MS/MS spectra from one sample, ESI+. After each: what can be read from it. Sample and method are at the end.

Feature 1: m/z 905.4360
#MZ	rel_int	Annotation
127.087	15
132.065	9	C5H10NO3+
141.102	4	C7H13N2O+
143.081	8	C6H11N2O2+
155.082	11
169.098	5	C8H13N2O2+
171.077	28	C7H11N2O3+
183.077	3
189.087	4
226.119	10	C10H16N3O3+
229.119	88	C10H17N2O4+
268.130	11
285.156	4
286.140	10
299.136	3
311.172	19
318.131	7
323.172	3
339.167	39
368.193	8
378.179	4
395.194	11
396.189	53
424.220	11
452.214	25
454.230	23
493.241	7
511.251	5
549.266	6
592.306	4
602.293	4
620.303	18
624.298	100
649.328	5
677.325	11
905.435	13	C40H61N10O14+ precursor
Assignment: Tentative composition C40H61N10O14+. Another ion of the same compound would help confirm this. RT 3.4 min.

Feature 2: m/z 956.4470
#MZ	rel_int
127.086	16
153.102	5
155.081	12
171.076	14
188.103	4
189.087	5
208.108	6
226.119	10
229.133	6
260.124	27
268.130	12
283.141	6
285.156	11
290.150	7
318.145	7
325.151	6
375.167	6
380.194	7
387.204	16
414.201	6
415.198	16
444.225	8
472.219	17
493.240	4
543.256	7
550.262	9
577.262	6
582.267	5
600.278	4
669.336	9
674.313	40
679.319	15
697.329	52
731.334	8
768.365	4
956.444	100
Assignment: Low-mass fragments fit 171.076 C7H11N2O3+, 153.102 C8H13N2O+. RT 3.4 min.

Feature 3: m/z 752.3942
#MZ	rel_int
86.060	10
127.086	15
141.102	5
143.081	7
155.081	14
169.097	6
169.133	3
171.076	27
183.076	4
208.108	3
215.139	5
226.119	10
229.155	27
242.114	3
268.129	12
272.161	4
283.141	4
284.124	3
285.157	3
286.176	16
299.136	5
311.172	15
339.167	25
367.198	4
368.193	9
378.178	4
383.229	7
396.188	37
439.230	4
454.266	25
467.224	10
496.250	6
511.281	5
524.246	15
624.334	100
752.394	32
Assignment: Low-mass fragments fit 171.076 C7H11N2O3+, 143.081 C6H11N2O2+, 86.060 C4H8NO+. RT 3.4 min.

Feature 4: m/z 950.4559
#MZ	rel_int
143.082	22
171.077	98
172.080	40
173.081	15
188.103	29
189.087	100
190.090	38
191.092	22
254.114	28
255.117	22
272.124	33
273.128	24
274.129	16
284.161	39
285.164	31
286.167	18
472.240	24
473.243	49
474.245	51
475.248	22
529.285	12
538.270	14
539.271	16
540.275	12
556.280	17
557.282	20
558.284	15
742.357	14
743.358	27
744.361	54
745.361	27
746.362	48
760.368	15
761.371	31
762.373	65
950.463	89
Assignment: Low-mass fragments fit 171.077 C7H11N2O3+, 143.082 C6H11N2O2+. RT 3.4 min.

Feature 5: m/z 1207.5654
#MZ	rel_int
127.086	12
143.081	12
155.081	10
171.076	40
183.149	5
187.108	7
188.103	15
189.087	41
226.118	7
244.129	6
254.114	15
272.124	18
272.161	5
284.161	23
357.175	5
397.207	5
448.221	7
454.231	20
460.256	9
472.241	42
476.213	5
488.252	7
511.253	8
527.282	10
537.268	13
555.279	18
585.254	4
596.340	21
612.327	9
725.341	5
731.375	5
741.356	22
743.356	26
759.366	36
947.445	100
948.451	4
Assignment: Low-mass fragments fit 171.076 C7H11N2O3+, 143.081 C6H11N2O2+. RT 3.4 min.

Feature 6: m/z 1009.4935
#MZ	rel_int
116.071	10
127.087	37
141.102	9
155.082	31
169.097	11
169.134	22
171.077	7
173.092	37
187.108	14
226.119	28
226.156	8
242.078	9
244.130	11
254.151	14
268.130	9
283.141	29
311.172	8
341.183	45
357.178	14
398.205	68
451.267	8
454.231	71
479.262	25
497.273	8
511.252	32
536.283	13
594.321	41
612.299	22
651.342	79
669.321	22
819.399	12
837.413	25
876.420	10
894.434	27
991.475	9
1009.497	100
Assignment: Low-mass fragments fit 173.092 C7H13N2O3+, 171.077 C7H11N2O3+, 169.134 C9H17N2O+, 169.097 C8H13N2O2+, 141.102 C7H13N2O+, 116.071 C5H10NO2+. RT 3.4 min.

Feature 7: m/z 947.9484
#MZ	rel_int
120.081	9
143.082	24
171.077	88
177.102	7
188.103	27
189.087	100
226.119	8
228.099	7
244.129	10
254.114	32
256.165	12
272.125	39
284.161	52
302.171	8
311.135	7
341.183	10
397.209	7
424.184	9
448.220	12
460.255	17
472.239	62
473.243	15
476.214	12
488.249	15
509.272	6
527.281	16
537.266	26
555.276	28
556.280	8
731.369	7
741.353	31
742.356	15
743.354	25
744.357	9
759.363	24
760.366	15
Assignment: Low-mass fragments fit 171.077 C7H11N2O3+, 143.082 C6H11N2O2+, 120.081 C8H10N+. RT 3.4 min.

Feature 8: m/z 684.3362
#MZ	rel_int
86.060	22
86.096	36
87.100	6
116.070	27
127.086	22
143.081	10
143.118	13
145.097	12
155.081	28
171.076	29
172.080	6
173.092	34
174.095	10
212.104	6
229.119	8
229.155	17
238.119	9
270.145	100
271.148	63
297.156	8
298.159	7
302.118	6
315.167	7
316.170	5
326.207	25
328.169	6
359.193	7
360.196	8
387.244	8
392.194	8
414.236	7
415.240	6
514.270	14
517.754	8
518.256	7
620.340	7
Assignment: Low-mass fragments fit 173.092 C7H13N2O3+, 171.076 C7H11N2O3+, 145.097 C6H13N2O2+, 143.118 C7H15N2O+, 143.081 C6H11N2O2+, 116.070 C5H10NO2+, 86.096 C5H12N+, 86.060 C4H8NO+. RT 3.4 min.

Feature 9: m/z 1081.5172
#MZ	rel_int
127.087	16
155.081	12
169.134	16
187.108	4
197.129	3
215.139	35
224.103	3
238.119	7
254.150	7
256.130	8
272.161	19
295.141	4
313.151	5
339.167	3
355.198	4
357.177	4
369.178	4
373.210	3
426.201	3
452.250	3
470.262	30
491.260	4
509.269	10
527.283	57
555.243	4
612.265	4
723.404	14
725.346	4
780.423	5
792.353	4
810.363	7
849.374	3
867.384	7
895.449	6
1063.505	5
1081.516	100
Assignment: Low-mass fragments fit 169.134 C9H17N2O+. RT 3.4 min.

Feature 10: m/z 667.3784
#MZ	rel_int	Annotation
86.096	8	C5H12N+
115.087	6	C5H11N2O+
127.087	59
155.082	51
169.134	40	C9H17N2O+
172.108	7	C7H14N3O2+
175.108	11	C7H15N2O3+
183.113	4
183.150	100	C10H19N2O+
197.129	30	C10H17N2O2+
211.144	5	C11H19N2O2+
226.119	32	C10H16N3O3+
226.156	14	C11H20N3O2+
240.171	13	C12H22N3O2+
254.150	38	C12H20N3O3+
255.146	4	C11H19N4O3+
268.166	15	C13H22N3O3+
272.161	97
283.141	12
311.209	40	C15H27N4O3+
325.188	8
329.183	90
339.204	15
350.220	7	C17H28N5O3+
351.203	6
368.230	32	C17H30N5O4+
378.216	5
396.226	41
450.272	6	C22H36N5O5+
464.289	5
493.279	5
539.319	35	C25H43N6O7+
564.351	8	C27H46N7O6+
592.346	24	C28H46N7O7+
596.339	4
667.378	54	C30H51N8O9+ precursor
Assignment: Likely formula C30H50N8O9 ([M+H]+, ion C30H51N8O9+). Class: Polypeptides. RT 3.4 min.

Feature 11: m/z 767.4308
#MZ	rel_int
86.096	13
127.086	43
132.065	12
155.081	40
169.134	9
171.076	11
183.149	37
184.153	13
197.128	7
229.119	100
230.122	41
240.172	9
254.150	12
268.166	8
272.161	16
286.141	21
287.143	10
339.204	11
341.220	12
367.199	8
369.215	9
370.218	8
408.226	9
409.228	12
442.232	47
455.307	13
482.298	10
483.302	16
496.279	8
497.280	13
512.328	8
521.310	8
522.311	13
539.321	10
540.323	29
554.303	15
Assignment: Low-mass fragments fit 171.076 C7H11N2O3+, 169.134 C9H17N2O+, 132.065 C5H10NO3+, 86.096 C5H12N+. RT 3.4 min.

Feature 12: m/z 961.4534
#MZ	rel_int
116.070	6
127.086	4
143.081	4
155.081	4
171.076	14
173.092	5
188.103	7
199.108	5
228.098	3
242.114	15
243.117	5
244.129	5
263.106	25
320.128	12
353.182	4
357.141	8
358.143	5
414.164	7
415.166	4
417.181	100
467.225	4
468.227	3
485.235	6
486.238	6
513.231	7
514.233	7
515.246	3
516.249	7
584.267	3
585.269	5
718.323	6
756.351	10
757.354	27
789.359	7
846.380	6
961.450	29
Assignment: Low-mass fragments fit 173.092 C7H13N2O3+, 171.076 C7H11N2O3+, 116.070 C5H10NO2+. RT 3.4 min.

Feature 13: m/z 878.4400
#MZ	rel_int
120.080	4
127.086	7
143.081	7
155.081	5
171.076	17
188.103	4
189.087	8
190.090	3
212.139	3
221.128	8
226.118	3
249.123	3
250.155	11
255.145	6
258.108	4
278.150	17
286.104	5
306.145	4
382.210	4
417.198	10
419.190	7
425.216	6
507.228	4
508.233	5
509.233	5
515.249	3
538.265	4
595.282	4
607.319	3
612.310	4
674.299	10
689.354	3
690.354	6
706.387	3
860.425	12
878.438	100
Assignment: Low-mass fragments fit 171.076 C7H11N2O3+, 143.081 C6H11N2O2+, 120.080 C8H10N+. RT 3.4 min.

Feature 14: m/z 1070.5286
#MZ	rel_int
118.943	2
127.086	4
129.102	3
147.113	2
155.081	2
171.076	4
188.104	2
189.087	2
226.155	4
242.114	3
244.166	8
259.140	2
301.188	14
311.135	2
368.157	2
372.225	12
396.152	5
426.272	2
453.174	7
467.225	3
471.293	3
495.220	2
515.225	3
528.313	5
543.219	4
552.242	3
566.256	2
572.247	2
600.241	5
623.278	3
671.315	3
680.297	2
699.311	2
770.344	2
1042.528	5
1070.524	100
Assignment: Low-mass fragments fit 171.076 C7H11N2O3+, 147.113 C6H15N2O2+. RT 3.4 min.

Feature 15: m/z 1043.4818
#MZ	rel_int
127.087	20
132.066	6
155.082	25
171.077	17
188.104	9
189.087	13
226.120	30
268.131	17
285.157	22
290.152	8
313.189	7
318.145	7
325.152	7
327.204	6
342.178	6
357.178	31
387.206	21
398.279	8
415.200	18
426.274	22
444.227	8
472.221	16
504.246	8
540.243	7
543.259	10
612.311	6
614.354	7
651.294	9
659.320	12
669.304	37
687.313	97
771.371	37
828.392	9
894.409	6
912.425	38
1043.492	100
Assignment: Low-mass fragments fit 171.077 C7H11N2O3+, 132.066 C5H10NO3+. RT 3.4 min.

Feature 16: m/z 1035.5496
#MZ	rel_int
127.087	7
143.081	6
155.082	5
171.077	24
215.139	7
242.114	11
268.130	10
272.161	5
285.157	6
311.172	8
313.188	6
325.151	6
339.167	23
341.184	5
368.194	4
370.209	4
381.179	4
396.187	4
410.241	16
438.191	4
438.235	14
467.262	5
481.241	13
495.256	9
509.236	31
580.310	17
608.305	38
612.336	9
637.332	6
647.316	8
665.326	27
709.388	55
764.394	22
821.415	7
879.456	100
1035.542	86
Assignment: Low-mass fragments fit 171.077 C7H11N2O3+, 143.081 C6H11N2O2+. RT 3.4 min.

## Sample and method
Species: Burkholderia
Instrument: Orbitrap ID-X
Preparation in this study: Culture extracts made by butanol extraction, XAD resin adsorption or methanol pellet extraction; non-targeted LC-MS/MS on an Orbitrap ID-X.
Medium: 2S4G
Extract: XAD resin
Method: Orbitrap ID-X LC-MS/MS
Data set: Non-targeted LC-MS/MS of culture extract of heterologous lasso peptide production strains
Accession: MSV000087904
